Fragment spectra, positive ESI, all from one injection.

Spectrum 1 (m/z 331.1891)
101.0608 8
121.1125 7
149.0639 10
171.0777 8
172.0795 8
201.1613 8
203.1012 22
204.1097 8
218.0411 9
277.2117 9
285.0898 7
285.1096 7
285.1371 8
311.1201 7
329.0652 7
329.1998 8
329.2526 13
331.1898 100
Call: Best ion formula, uncertain: C20H27O4+. This scan alone may not settle the call. Retention time: 268 s.

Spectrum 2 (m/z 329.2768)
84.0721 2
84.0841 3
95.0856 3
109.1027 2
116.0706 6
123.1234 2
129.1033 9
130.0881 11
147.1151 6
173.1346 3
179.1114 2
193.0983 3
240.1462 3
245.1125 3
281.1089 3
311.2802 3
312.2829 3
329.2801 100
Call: Best ion formula, uncertain: C18H37N2O3+. Retention time: 273 s.

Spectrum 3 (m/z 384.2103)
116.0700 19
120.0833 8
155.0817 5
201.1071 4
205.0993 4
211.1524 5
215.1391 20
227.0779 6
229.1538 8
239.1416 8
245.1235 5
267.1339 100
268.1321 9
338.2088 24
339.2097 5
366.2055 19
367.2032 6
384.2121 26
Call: Best ion formula, uncertain: C18H30N3O6+. (p = 0.59). Retention time: 225 s.
Fragment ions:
- 384.2121 = C18H30N3O6+ precursor
- 366.2055 = C18H28N3O5+ (H2O lost)
- 338.2088 = C17H28N3O4+ (CH2O2 lost)
- 267.1339 = C13H19N2O4+
- 229.1538 = C11H21N2O3+
- 215.1391 = C10H19N2O3+
- 205.0993 = C11H13N2O2+
- 155.0817 = C7H11N2O2+
- 116.0700 = C5H10NO2+

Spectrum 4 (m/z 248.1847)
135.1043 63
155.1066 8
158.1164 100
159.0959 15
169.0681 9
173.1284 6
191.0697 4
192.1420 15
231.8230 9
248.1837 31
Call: Ion C12H26NO4+, likely [M+H]+ of C12H25NO4; structure open. Likely class: Carboxylic acids and derivatives. This scan alone may not settle the call. (p = 0.89). Retention time: 262 s.
Fragment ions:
- 248.1837 = C12H26NO4+ precursor
- 158.1164 = C8H16NO2+ (C4H10O2 lost)
- 155.1066 = C9H15O2+ (C3H11NO2 lost)

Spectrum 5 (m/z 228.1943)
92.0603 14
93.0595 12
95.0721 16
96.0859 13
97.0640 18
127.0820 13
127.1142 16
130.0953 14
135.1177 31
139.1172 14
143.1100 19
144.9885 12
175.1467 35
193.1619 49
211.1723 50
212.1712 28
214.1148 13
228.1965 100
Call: Best ion formula, uncertain: C13H26NO2+. Much of the strong signal is not assigned to this ion. Retention time: 272 s.

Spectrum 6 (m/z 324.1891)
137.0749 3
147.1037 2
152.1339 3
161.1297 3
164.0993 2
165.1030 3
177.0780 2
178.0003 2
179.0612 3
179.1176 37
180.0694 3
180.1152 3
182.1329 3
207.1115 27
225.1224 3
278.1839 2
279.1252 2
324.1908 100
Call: Ion C16H26N3O4+, likely [M+H]+ of C16H25N3O4; structure open. Likely class: Carboxylic acids and derivatives. (p = 0.72). Retention time: 231 s.
Fragment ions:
- 324.1908 = C16H26N3O4+ precursor
- 225.1224 = C11H17N2O3+ (C5H9NO lost)
- 207.1115 = C11H15N2O2+
- 179.1176 = C10H15N2O+
- 165.1030 = C9H13N2O+
- 161.1297 = C7H17N2O2+

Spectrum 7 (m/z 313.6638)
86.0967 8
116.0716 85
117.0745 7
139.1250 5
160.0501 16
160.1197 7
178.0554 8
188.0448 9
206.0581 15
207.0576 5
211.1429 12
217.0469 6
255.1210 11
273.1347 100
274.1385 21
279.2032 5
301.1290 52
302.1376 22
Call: By mass alone: 86.0967 C5H12N+. Formula: undetermined. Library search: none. Retention time: 259 s.

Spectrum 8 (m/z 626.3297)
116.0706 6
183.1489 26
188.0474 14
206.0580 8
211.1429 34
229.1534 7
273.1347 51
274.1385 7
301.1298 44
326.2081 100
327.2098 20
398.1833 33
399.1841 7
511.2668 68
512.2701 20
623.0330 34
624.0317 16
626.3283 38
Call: Ion C31H44N7O7+, likely [M+H]+ of C31H43N7O7; structure open. (p = 0.72). Retention time: 272 s.
Fragment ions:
- 626.3283 = C31H44N7O7+ precursor
- 183.1489 = C10H19N2O+
- 116.0706 = C5H10NO2+

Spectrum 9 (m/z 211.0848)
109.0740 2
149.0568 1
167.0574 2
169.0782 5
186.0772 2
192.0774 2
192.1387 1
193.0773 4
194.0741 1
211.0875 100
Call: Ion formula C13H11N2O+; adduct and structure open. This scan alone may not settle the call. Retention time: 266 s.

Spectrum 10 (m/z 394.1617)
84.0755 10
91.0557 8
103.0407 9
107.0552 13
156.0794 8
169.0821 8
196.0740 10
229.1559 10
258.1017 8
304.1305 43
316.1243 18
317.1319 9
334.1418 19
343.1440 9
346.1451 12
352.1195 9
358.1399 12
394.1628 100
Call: Mass differences fit C3H6 to 352.1195, C2H4O2 to 334.1418. Tentative formulas, best first: C15H28N3O7S+ (score 0.08, explains 81%). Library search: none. Retention time: 260 s.

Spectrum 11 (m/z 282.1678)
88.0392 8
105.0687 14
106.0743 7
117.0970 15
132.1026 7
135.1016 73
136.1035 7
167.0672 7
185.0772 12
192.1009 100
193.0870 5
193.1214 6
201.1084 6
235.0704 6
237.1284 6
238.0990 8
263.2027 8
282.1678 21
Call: Best ion formula, uncertain: C15H24NO4+. (p = 0.61). Retention time: 262 s.
Fragment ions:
- 282.1678 = C15H24NO4+ precursor
- 193.1214 = C12H17O2+ (C3H7NO2 lost)
- 193.0870 = C11H13O3+ (C4H11NO lost)
- 192.1009 = C11H14NO2+ (C4H10O2 lost)
- 135.1016 = C6H15O3+
- 132.1026 = C6H14NO2+
- 105.0687 = C8H9+
- 88.0392 = C3H6NO2+

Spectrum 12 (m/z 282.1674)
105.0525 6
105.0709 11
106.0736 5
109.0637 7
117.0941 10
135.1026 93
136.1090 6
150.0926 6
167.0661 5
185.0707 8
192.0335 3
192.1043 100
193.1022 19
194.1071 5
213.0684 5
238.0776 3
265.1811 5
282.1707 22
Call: Ion C15H24NO4+, likely [M+H]+ of C15H23NO4; structure open. Likely class: Benzene and substituted derivatives. (p = 0.86). Retention time: 263 s.
Fragment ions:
- 282.1707 = C15H24NO4+ precursor
- 193.1022 = C15H13+ (H11NO4 lost)
- 192.1043 = C11H14NO2+ (C4H10O2 lost)
- 150.0926 = C9H12NO+
- 135.1026 = C6H15O3+
- 109.0637 = C7H9O+
- 105.0709 = C8H9+
Candidates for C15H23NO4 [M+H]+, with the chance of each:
- CCOCCOCCOC(=O)NCCc1ccccc1 (in silico) 11%
- not listed 89%

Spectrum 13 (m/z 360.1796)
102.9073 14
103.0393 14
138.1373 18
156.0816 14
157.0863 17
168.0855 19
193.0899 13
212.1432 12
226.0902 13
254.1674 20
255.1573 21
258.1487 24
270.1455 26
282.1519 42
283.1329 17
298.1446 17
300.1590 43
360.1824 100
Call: By mass alone: 156.0816 C11H10N+, 103.0393 C4H7O3+. Formula: undetermined. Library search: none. Retention time: 260 s.

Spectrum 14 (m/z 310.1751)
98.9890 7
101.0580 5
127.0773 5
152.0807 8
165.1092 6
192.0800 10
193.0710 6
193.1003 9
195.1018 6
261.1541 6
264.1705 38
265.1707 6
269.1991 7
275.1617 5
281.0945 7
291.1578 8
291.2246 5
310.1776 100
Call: Best ion formula, uncertain: C15H24N3O4+. The call may need more than this one scan. (p = 0.55). Retention time: 267 s.
Fragment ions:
- 310.1776 = C15H24N3O4+ precursor
- 264.1705 = C14H22N3O2+ (CH2O2 lost)
- 195.1018 = C11H15O3+
- 192.0800 = C14H10N+
- 152.0807 = C7H10N3O+
- 127.0773 = C7H11O2+

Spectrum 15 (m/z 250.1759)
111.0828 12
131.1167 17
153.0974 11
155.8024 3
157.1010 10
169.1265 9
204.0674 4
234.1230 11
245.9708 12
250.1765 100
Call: Ion formula C13H25NNaO2+; adduct and structure open. This ion alone may not settle the call. Retention time: 273 s.

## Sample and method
Source: Staphylococcus aureus
Instrument: maXis
Preparation in this study: Mouse samples and SA113 culture extracts (EtOAc/CHCl3 or MeOH) analysed by LC-MS on a maXis qTOF instrument.
Sample metadata: strain: SA113; extract: methanol
Project: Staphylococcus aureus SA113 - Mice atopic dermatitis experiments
Keywords: atopic dermatitis, Staphylococcus aureus
Repository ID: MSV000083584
